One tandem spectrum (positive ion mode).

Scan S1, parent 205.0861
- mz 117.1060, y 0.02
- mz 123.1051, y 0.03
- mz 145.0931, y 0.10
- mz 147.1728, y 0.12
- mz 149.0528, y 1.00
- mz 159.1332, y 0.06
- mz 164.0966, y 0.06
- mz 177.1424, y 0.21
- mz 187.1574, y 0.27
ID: Ion formula probably C12H13O3+. This scan alone may not settle the call. Much of the strong signal is not assigned to this ion. Observed at 16.1 min.

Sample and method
Mass spectrometer: LTQ Velos ETD
Method: lipidomics LC-MS/MS positive mode
Run type: blank
Dataset: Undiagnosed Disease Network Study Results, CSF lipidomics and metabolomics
